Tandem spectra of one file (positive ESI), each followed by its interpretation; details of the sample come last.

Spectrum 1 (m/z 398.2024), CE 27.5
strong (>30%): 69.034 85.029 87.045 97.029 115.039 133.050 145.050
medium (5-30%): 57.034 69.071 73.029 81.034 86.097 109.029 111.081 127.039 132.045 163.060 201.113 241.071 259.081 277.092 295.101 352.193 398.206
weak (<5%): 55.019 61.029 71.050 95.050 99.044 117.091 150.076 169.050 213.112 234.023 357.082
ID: [M+NH4]+ of C16H28O10; a weak lead is 3-Methyl-3-butenyl apiosyl-(1->6)-glucoside, C=C(C)CCOC1OC(COC2OCC(O)(CO)C2O)C(O)C(O)C1O or something close to it. (p = 0.51).
Annotated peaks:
- 57.034: C3H5O+
- 69.034: C4H5O+
- 69.071: C5H9+
- 73.029: C3H5O2+
- 81.034: C5H5O+
- 85.029: C4H5O2+
- 87.045: C4H7O2+
- 95.050: C6H7O+
- 97.029: C5H5O2+
- 109.029: C6H5O2+
- 111.081: C7H11O+
- 115.039: C5H7O3+
- 127.039: C6H7O3+
- 133.050: C5H9O4+
- 145.050: C6H9O4+
- 150.076: C5H12NO4+
- 163.060: C6H11O5+
- 201.113: C10H17O4+ (C6H15NO6 lost)
- 295.101: C11H19O9+ (C5H13NO lost)
- 398.206: C16H32NO10+ precursor
Possible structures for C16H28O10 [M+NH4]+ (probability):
- 0.10 3-Methyl-3-butenyl apiosyl-(1->6)-glucoside, C=C(C)CCOC1OC(COC2OCC(O)(CO)C2O)C(O)C(O)C1O
- 0.90 not listed

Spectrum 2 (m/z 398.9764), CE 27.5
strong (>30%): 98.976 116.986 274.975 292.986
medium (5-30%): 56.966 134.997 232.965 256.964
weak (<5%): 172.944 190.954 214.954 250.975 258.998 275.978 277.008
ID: Likely inorganic or metal-containing ion. (p = 0.80).

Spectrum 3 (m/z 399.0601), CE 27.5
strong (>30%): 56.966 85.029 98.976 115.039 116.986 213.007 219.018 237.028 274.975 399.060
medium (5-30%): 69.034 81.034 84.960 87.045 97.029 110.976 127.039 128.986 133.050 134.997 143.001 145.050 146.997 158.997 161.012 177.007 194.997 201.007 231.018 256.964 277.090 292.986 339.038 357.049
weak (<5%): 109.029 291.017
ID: Likely calcium adduct ion: CaC15H19O10+. (p = 0.56).

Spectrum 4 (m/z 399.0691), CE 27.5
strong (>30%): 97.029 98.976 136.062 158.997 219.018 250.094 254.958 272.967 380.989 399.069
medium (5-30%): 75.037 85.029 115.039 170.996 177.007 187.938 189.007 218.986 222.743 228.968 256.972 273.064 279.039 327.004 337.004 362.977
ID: By mass alone: 136.062 C5H6N5+, 115.039 C5H7O3+, 97.029 C5H5O2+, 85.029 C4H5O2+.

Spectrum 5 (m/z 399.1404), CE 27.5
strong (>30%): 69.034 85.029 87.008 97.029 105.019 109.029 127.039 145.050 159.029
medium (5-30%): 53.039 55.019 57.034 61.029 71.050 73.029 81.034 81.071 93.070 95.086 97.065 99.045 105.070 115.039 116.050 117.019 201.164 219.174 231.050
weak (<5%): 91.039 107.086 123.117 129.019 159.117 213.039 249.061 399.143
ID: [M+NH4]+ of C17H19NO9; a weak lead is N#CC(OC1OC(COC(=O)CC(=O)O)C(O)C(O)C1O)c1ccccc1 or something close to it. (p = 0.69).
Annotated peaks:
- 53.039: C4H5+
- 55.019: C3H3O+
- 57.034: C3H5O+
- 61.029: C2H5O2+
- 69.034: C4H5O+
- 71.050: C4H7O+
- 73.029: C3H5O2+
- 81.034: C5H5O+
- 81.071: C6H9+
- 85.029: C4H5O2+
- 87.008: C3H3O3+
- 91.039: C3H7O3+
- 93.070: C7H9+
- 95.086: C7H11+
- 97.029: C5H5O2+
- 97.065: C6H9O+
- 99.045: C5H7O2+
- 105.019: C3H5O4+
- 105.070: C8H9+
- 107.086: C8H11+
- 109.029: C6H5O2+
- 115.039: C5H7O3+
- 116.050: C8H6N+
- 117.019: C4H5O4+
- 123.117: C9H15+
- 127.039: C6H7O3+
- 129.019: C5H5O4+
- 145.050: C6H9O4+
- 159.029: C6H7O5+
- 159.117: C12H15+
- 201.164: C15H21+ (C2H2N2O9 lost)
- 213.039: C9H9O6+ (C8H14N2O3 lost)
- 219.174: C15H23O+ (C2N2O8 lost)
- 231.050: C9H11O7+ (C8H12N2O2 lost)
- 249.061: C9H13O8+ (C8H10N2O lost)
- 399.143: C17H23N2O9+ precursor
Possible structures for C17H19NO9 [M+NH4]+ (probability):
- 0.69 N#CC(OC1OC(COC(=O)CC(=O)O)C(O)C(O)C1O)c1ccccc1
- 0.31 not listed

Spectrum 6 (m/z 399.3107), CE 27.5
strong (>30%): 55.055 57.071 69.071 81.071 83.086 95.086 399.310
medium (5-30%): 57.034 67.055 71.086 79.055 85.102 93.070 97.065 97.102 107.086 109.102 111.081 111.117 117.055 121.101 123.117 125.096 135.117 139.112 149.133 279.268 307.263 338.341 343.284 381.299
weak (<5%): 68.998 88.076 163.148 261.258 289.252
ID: Best ion formula, uncertain: C23H43O5+.
Annotated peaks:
- 55.055: C4H7+
- 57.034: C3H5O+
- 57.071: C4H9+
- 67.055: C5H7+
- 68.998: C3HO2+
- 69.071: C5H9+
- 71.086: C5H11+
- 79.055: C6H7+
- 81.071: C6H9+
- 83.086: C6H11+
- 85.102: C6H13+
- 93.070: C7H9+
- 95.086: C7H11+
- 97.065: C6H9O+
- 97.102: C7H13+
- 107.086: C8H11+
- 109.102: C8H13+
- 111.081: C7H11O+
- 111.117: C8H15+
- 117.055: C5H9O3+
- 121.101: C9H13+
- 123.117: C9H15+
- 125.096: C8H13O+
- 135.117: C10H15+
- 139.112: C9H15O+
- 149.133: C11H17+
- 163.148: C12H19+
- 261.258: C19H33+ (C4H10O5 lost)
- 279.268: C19H35O+ (C4H8O4 lost)
- 289.252: C20H33O+ (C3H10O4 lost)
- 307.263: C20H35O2+ (C3H8O3 lost)
- 343.284: C20H39O4+ (C3H4O lost)
- 381.299: C23H41O4+ (H2O lost)
- 399.310: C23H43O5+ precursor

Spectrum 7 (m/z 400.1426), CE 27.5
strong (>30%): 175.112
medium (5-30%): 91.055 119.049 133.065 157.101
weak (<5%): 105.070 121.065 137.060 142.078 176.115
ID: By mass alone: 157.101 C12H13+, 91.055 C7H7+. Formula candidates: C18H26NO7S+ 0.34.

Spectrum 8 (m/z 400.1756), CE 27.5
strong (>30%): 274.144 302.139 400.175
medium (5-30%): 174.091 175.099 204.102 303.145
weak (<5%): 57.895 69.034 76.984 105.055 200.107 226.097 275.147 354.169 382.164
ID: Likely formula C22H25NO6 ([M+H]+, ion C22H26NO6+). (p = 0.73).
Annotated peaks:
- 69.034: C4H5O+
- 105.055: C4H9O3+
- 174.091: C11H12NO+
- 200.107: C13H14NO+
- 204.102: C12H14NO2+ (C10H12O4 lost)
- 274.144: C16H20NO3+ (C6H6O3 lost)
- 302.139: C17H20NO4+ (C5H6O2 lost)
- 354.169: C21H24NO4+ (CH2O2 lost)
- 382.164: C22H24NO5+ (H2O lost)
- 400.175: C22H26NO6+ precursor

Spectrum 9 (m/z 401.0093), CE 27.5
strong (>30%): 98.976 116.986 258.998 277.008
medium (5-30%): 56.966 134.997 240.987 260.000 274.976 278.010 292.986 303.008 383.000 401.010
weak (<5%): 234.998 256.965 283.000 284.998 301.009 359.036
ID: Likely calcium adduct ion: CaC13H15NO9S+. (p = 0.72).

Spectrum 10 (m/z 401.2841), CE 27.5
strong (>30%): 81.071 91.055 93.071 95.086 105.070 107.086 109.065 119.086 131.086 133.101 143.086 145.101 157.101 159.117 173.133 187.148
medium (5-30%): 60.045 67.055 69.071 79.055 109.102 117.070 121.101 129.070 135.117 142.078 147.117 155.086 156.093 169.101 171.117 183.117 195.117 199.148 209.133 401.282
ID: By mass alone: 173.133 C13H17+, 171.117 C13H15+, 169.101 C13H13+, 159.117 C12H15+, 157.101 C12H13+, 155.086 C12H11+, 147.117 C11H15+, 145.101 C11H13+, 143.086 C11H11+, 135.117 C10H15+, 133.101 C10H13+, 131.086 C10H11+, 129.070 C10H9+, 121.101 C9H13+, 119.086 C9H11+, 117.070 C9H9+, 109.102 C8H13+, 109.065 C7H9O+, 107.086 C8H11+, 105.070 C8H9+, 95.086 C7H11+, 93.071 C7H9+, 91.055 C7H7+.

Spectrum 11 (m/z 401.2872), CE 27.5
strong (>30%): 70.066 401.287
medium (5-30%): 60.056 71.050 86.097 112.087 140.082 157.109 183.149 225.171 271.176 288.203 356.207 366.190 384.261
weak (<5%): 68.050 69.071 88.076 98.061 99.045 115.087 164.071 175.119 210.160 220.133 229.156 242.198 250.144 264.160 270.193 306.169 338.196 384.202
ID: [M+H]+ of C18H36N6O4; a weak lead is Arg-Ile-Ile, CCC(C)C(NC(=O)C(NC(=O)C(N)CCCN=C(N)N)C(C)CC)C(=O)O or something close to it. Likely class: Polypeptides. (p = 0.52).
Annotated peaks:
- 70.066: C4H8N+
- 71.050: C4H7O+
- 86.097: C5H12N+
- 112.087: C5H10N3+
- 115.087: C5H11N2O+
- 140.082: C6H10N3O+
- 157.109: C6H13N4O+
- 175.119: C6H15N4O2+
- 183.149: C10H19N2O+
- 225.171: C11H21N4O+ (C7H16N2O3 lost)
- 264.160: C15H22NO3+ (C3H15N5O lost)
- 271.176: C12H23N4O3+ (C6H14N2O lost)
- 288.203: C12H26N5O3+ (C6H11NO lost)
- 384.261: C18H34N5O4+ (NH3 lost)
- 401.287: C18H37N6O4+ precursor
Possible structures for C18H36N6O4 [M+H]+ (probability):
- 0.10 Arg-Ile-Ile, CCC(C)C(NC(=O)C(NC(=O)C(N)CCCN=C(N)N)C(C)CC)C(=O)O
- 0.05 Arg-Leu-Leu, CC(C)CC(NC(=O)C(CC(C)C)NC(=O)C(N)CCCN=C(N)N)C(=O)O
- 0.04 Arg-Leu-Ile, CCC(C)C(NC(=O)C(CC(C)C)NC(=O)C(N)CCCN=C(N)N)C(=O)O
- 0.81 not listed

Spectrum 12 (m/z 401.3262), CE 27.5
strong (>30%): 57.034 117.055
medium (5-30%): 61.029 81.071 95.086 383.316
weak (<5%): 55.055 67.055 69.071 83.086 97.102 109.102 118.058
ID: Best ion formula, uncertain: C23H45O5+.
Annotated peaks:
- 57.034: C3H5O+
- 61.029: C2H5O2+
- 67.055: C5H7+
- 81.071: C6H9+
- 95.086: C7H11+
- 117.055: C5H9O3+
- 383.316: C23H43O4+ (H2O lost)

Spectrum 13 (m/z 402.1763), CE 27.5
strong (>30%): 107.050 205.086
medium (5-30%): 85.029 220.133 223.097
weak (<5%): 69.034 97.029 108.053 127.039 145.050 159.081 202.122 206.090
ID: Likely formula C18H24O9 ([M+NH4]+, ion C18H28NO9+). (p = 0.76).
Annotated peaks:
- 69.034: C4H5O+
- 85.029: C4H5O2+
- 107.050: C7H7O+
- 205.086: C12H13O3+ (C6H15NO6 lost)
- 220.133: C13H18NO2+ (C5H10O7 lost)
- 223.097: C12H15O4+ (C6H13NO5 lost)

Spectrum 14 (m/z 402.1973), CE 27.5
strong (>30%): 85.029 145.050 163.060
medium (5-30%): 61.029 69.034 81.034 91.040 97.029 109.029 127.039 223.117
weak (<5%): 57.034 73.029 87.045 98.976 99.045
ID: [M+NH4]+ of C15H28O11; a weak lead is CCCOC1OC(CO)C(OC2OC(CO)C(O)C(O)C2O)C(O)C1O or something close to it. (p = 0.52).
Annotated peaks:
- 57.034: C3H5O+
- 61.029: C2H5O2+
- 69.034: C4H5O+
- 81.034: C5H5O+
- 85.029: C4H5O2+
- 91.040: C3H7O3+
- 97.029: C5H5O2+
- 99.045: C5H7O2+
- 109.029: C6H5O2+
- 127.039: C6H7O3+
- 145.050: C6H9O4+
- 163.060: C6H11O5+
- 223.117: C9H19O6+ (C6H13NO5 lost)
Possible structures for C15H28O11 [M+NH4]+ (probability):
- 0.12 CCCOC1OC(CO)C(OC2OC(CO)C(O)C(O)C2O)C(O)C1O
- 0.11 CCCOC1OC(COC2OC(CO)C(O)C(O)C2O)C(O)C(O)C1O
- 0.77 not listed

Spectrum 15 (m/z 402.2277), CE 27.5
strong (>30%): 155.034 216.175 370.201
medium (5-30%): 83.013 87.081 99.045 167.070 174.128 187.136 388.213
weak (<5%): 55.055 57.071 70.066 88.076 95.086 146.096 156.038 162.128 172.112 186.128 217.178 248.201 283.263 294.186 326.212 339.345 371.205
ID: Best ion formula, uncertain: C23H32NO5+. (p = 0.83).
Annotated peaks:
- 83.013: C4H3O2+
- 87.081: C5H11O+
- 99.045: C5H7O2+
- 155.034: C7H7O4+
- 167.070: C9H11O3+
- 172.112: C12H14N+
- 174.128: C12H16N+
- 216.175: C15H22N+ (C8H10O5 lost)
- 326.212: C21H28NO2+ (C2H4O3 lost)
- 370.201: C22H28NO4+ (CH4O lost)
- 388.213: C22H30NO5+ (CH2 lost)

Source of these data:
Source given for the study: Stemona japonica
MS platform: Q Exactive
Data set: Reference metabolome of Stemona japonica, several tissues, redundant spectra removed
